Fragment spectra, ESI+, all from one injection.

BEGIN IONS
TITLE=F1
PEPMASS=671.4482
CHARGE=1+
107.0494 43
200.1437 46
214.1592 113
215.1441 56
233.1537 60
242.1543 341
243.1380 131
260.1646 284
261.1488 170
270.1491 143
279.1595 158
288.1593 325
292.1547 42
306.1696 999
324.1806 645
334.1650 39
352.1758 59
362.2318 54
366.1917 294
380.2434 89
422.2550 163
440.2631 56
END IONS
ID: Tentative formulas, best first: C35H63N2O10+ (97% of fragment height). If C35H63N2O10+: main product ions: 422.2550 C23H36NO6+, 380.2434 C21H34NO5+, 366.1917 C19H28NO6+, 362.2318 C21H32NO4+, 352.1758 C18H26NO6+, 324.1806 C17H26NO5+, 306.1696 C17H24NO4+, 292.1547 C16H22NO4+, 288.1593 C17H22NO3+, 279.1595 C16H23O4+, 270.1491 C17H20NO2+, 261.1488 C16H21O3+, 260.1646 C16H22NO2+, 243.1380 C16H19O2+, 242.1543 C16H20NO+, 233.1537 C15H21O2+, 215.1441 C15H19O+, 214.1592 C15H20N+, 200.1437 C14H18N+, 107.0494 C7H7O+. Retention 11.1 min.

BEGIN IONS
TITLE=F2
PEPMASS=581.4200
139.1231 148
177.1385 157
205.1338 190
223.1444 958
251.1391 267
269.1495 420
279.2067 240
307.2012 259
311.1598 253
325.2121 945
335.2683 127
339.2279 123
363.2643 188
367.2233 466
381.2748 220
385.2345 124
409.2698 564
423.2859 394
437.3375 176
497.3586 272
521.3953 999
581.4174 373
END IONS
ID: Small ions: 139.1231 C8H15N2+. Retention 11.3 min.

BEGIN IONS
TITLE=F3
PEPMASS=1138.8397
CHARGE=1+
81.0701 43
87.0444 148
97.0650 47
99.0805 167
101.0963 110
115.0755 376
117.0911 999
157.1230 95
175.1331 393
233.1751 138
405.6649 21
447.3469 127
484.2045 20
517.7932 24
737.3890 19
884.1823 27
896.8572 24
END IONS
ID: [M+NH4]+ of C57H116O20; best candidate, uncertain: CC(O)COC(C)COC(C)COC(C)COC(C)COC(C)COC(C)COC(C)COC(C)COC(C)COC(C)COC(C)COC(C)COC(C)COC(C)COC(C)COC(C)COC(C)COC(C)CO. Confidence 0.62. Retention 11.2 min.
Assigned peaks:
- 81.0701 = C6H9+
- 87.0444 = C4H7O2+
- 97.0650 = C6H9O+
- 99.0805 = C6H11O+
- 101.0963 = C6H13O+
- 115.0755 = C6H11O2+
- 117.0911 = C6H13O2+
- 157.1230 = C9H17O2+
- 175.1331 = C9H19O3+
- 233.1751 = C12H25O4+
- 447.3469 = C28H47O4+
Possible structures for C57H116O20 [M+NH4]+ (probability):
- CC(O)COC(C)COC(C)COC(C)COC(C)COC(C)COC(C)COC(C)COC(C)COC(C)COC(C)COC(C)COC(C)COC(C)COC(C)COC(C)COC(C)COC(C)COC(C)CO, p=0.62
- not listed, p=0.38

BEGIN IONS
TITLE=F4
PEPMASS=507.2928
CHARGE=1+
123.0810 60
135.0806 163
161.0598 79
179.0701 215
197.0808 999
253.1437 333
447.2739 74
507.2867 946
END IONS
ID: Tentative formulas, best first: C26H44NaO8+ (100% of fragment height). Top candidate: [M+Na]+ of C26H44O8. If C26H44NaO8+: peaks explained: 447.2739 C26H39O6+, 253.1437 C14H21O4+, 197.0808 C10H13O4+, 179.0701 C10H11O3+, 161.0598 C10H9O2+, 135.0806 C9H11O+, 123.0810 C8H11O+. Retention 11.1 min.

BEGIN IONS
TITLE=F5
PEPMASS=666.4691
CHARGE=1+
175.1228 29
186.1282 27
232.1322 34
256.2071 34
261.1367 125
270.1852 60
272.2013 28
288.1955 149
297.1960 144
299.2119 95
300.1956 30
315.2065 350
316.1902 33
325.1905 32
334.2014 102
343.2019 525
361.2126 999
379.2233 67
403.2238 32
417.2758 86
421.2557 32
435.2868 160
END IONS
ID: Tentative formulas, best first: C36H64N3O8+ (95% of fragment height). If C36H64N3O8+: main product ions: 435.2868 C24H39N2O5+, 417.2758 C24H37N2O4+, 379.2233 C20H31N2O5+, 361.2126 C20H29N2O4+, 343.2019 C20H27N2O3+, 334.2014 C19H28NO4+, 315.2065 C19H27N2O2+, 299.2119 C19H27N2O+, 297.1960 C19H25N2O+, 288.1955 C18H26NO2+, 270.1852 C18H24NO+. Retention 11.2 min.

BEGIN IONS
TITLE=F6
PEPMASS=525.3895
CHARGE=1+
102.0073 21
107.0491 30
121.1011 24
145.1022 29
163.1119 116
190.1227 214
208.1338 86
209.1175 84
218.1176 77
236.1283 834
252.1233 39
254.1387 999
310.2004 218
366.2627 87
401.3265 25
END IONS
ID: Ion formula probably C29H53N2O6+. Confidence 0.64. Retention 11.2 min.
Assigned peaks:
- 163.1119 = C11H15O+
- 190.1227 = C12H16NO+
- 208.1338 = C12H18NO2+
- 209.1175 = C12H17O3+
- 218.1176 = C13H16NO2+
- 236.1283 = C13H18NO3+
- 254.1387 = C13H20NO4+

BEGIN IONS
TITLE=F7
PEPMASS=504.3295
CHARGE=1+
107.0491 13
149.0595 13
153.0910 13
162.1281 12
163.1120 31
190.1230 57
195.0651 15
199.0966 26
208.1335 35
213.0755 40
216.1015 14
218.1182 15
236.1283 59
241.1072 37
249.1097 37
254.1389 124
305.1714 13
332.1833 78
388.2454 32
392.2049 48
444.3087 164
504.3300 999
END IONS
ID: Ion formula probably C27H47NNaO6+. Confidence 0.61. Retention 11.1 min.
Assigned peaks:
- 107.0491 = C7H7O+
- 149.0595 = C9H9O2+
- 153.0910 = C9H13O2+
- 162.1281 = C11H16N+
- 163.1120 = C11H15O+
- 190.1230 = C12H16NO+
- 195.0651 = C10H11O4+
- 199.0966 = C10H15O4+
- 208.1335 = C12H18NO2+
- 213.0755 = C10H13O5+
- 216.1015 = C13H14NO2+
- 218.1182 = C13H16NO2+
- 236.1283 = C13H18NO3+
- 241.1072 = C12H17O5+
- 249.1097 = C12H18NaO4+
- 254.1389 = C13H20NO4+
- 332.1833 = C17H27NNaO4+
- 388.2454 = C21H35NNaO4+
- 392.2049 = C19H31NNaO6+
- 444.3087 = C25H43NNaO4+
- 504.3300 = C27H47NNaO6+ (precursor)

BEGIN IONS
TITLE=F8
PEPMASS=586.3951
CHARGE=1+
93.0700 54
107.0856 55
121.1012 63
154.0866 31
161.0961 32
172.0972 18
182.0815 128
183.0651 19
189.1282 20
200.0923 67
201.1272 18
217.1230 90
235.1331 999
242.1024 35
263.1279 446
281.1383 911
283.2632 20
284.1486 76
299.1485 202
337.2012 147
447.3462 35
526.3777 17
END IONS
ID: Ion formula probably C31H56NO9+. Confidence 0.51. Retention 11.3 min.
Assigned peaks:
- 93.0700 = C7H9+
- 107.0856 = C8H11+
- 121.1012 = C9H13+
- 182.0815 = C9H12NO3+
- 200.0923 = C9H14NO4+
- 217.1230 = C14H17O2+
- 235.1331 = C14H19O3+
- 263.1279 = C15H19O4+
- 281.1383 = C15H21O5+
- 284.1486 = C14H22NO5+
- 299.1485 = C15H23O6+
- 337.2012 = C19H29O5+

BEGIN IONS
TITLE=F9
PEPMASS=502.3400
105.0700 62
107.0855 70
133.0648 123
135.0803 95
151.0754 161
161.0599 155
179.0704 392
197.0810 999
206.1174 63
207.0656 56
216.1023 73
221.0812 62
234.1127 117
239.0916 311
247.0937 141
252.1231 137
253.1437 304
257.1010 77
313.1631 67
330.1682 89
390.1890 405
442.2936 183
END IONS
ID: Small ions: 135.0803 C9H11O+, 107.0855 C8H11+, 105.0700 C8H9+. Retention 11.1 min.

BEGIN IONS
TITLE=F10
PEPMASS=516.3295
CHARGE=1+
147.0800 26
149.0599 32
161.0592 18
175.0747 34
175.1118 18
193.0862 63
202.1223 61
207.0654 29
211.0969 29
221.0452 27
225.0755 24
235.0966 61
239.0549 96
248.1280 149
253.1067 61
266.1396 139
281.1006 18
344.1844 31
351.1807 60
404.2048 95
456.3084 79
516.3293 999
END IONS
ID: Ion formula probably C28H47NNaO6+. This ion alone may not settle the call. Confidence 0.59. Retention 11.2 min.
Assigned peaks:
- 147.0800 = C10H11O+
- 149.0599 = C9H9O2+
- 161.0592 = C10H9O2+
- 175.0747 = C11H11O2+
- 175.1118 = C12H15O+
- 193.0862 = C11H13O3+
- 202.1223 = C13H16NO+
- 207.0654 = C11H11O4+
- 211.0969 = C11H15O4+
- 221.0452 = C11H9O5+
- 225.0755 = C11H13O5+
- 235.0966 = C13H15O4+
- 239.0549 = C11H11O6+
- 248.1280 = C14H18NO3+
- 253.1067 = C13H17O5+
- 266.1396 = C14H20NO4+
- 281.1006 = C12H18NaO6+
- 344.1844 = C18H27NNaO4+
- 351.1807 = C19H27O6+
- 404.2048 = C20H31NNaO6+
- 456.3084 = C26H43NNaO4+
- 516.3293 = C28H47NNaO6+ (precursor)

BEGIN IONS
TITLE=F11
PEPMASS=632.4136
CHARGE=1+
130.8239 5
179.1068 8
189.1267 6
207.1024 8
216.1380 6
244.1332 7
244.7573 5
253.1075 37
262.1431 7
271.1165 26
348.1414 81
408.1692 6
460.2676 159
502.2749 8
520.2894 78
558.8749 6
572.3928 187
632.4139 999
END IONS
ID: Ion formula probably C34H59NNaO8+. Confidence 0.60. Retention 11.2 min.
Assigned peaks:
- 179.1068 = C11H15O2+
- 207.1024 = C12H15O3+
- 253.1075 = C13H17O5+
- 271.1165 = C11H20NaO6+
- 348.1414 = C16H23NNaO6+
- 460.2676 = C24H39NNaO6+
- 520.2894 = C26H43NNaO8+
- 572.3928 = C32H55NNaO6+
- 632.4139 = C34H59NNaO8+ (precursor)

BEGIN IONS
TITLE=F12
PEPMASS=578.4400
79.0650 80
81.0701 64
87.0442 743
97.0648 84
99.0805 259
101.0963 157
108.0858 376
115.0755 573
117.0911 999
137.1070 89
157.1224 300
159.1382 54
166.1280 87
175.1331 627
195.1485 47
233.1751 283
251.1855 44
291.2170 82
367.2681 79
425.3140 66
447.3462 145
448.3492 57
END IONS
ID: Small ions: 159.1382 C9H19O2+, 157.1224 C9H17O2+, 137.1070 C8H13N2+, 117.0911 C6H13O2+, 115.0755 C6H11O2+, 101.0963 C6H13O+, 99.0805 C6H11O+, 97.0648 C6H9O+, 87.0442 C4H7O2+, 81.0701 C6H9+. Tentative formulas, best first: C34H60NO6+ (78% of fragment height). Retention 11.2 min.

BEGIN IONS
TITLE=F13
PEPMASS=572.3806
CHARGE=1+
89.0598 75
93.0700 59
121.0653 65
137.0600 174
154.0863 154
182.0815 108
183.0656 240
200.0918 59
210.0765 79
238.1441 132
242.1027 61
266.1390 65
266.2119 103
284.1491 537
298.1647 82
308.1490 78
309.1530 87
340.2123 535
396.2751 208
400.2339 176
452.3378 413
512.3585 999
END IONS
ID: Likely formula C30H53NO9 ([M+H]+, ion C30H54NO9+). This ion alone may not settle the call. Confidence 0.83. Retention 11.0 min.
Assigned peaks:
- 89.0598 = C4H9O2+
- 93.0700 = C7H9+
- 121.0653 = C8H9O+
- 137.0600 = C8H9O2+
- 154.0863 = C8H12NO2+
- 182.0815 = C9H12NO3+
- 183.0656 = C9H11O4+
- 200.0918 = C9H14NO4+
- 210.0765 = C10H12NO4+
- 238.1441 = C13H20NO3+
- 242.1027 = C11H16NO5+
- 266.1390 = C14H20NO4+
- 266.2119 = C16H28NO2+
- 284.1491 = C14H22NO5+
- 298.1647 = C15H24NO5+
- 308.1490 = C16H22NO5+
- 340.2123 = C18H30NO5+
- 396.2751 = C22H38NO5+
- 400.2339 = C20H34NO7+
- 452.3378 = C26H46NO5+
- 512.3585 = C28H50NO7+

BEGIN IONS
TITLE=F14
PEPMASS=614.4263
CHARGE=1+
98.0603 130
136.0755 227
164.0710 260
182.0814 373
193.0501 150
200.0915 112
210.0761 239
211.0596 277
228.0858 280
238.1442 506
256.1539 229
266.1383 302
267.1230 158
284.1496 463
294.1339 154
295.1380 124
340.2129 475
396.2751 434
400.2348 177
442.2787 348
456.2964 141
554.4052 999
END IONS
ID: Likely formula C33H59NO9 ([M+H]+, ion C33H60NO9+). Confidence 0.82. Retention 11.3 min.
Assigned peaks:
- 98.0603 = C5H8NO+
- 136.0755 = C8H10NO+
- 164.0710 = C9H10NO2+
- 182.0814 = C9H12NO3+
- 193.0501 = C10H9O4+
- 200.0915 = C9H14NO4+
- 210.0761 = C10H12NO4+
- 211.0596 = C10H11O5+
- 238.1442 = C13H20NO3+
- 256.1539 = C13H22NO4+
- 266.1383 = C14H20NO4+
- 267.1230 = C14H19O5+
- 284.1496 = C14H22NO5+
- 294.1339 = C15H20NO5+
- 340.2129 = C18H30NO5+
- 396.2751 = C22H38NO5+
- 400.2348 = C20H34NO7+
- 456.2964 = C24H42NO7+
- 554.4052 = C31H56NO7+

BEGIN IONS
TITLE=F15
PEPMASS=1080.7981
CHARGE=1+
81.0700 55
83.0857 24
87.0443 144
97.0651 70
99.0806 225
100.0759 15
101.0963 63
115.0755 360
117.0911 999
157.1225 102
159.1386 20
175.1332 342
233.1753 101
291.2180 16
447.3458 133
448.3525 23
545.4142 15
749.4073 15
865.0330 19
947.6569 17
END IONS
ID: [M+NH4]+ of C54H110O19; best candidate, uncertain: CC(O)COC(C)COC(C)COC(C)COC(C)COC(C)COC(C)COC(C)COC(C)COC(C)COC(C)COC(C)COC(C)COC(C)COC(C)COC(C)COC(C)COC(C)CO. Class: Organooxygen compounds. Confidence 0.64. Retention 11.1 min.
Assigned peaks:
- 81.0700 = C6H9+
- 87.0443 = C4H7O2+
- 97.0651 = C6H9O+
- 99.0806 = C6H11O+
- 101.0963 = C6H13O+
- 115.0755 = C6H11O2+
- 117.0911 = C6H13O2+
- 157.1225 = C9H17O2+
- 175.1332 = C9H19O3+
- 233.1753 = C12H25O4+
Possible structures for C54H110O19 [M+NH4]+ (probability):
- CC(O)COC(C)COC(C)COC(C)COC(C)COC(C)COC(C)COC(C)COC(C)COC(C)COC(C)COC(C)COC(C)COC(C)COC(C)COC(C)COC(C)COC(C)CO, p=0.64
- not listed, p=0.36

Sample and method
Organism or sample type: Pseudo-nitzschia multiseries
Acquired on: Q-Exactive
Preparation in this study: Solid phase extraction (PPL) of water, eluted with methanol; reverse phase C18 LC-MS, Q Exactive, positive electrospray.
Material: culture dissolved organic matter
Extract: filtered (DOM)
Title: Pseudonitzschia Metabolomes
MassIVE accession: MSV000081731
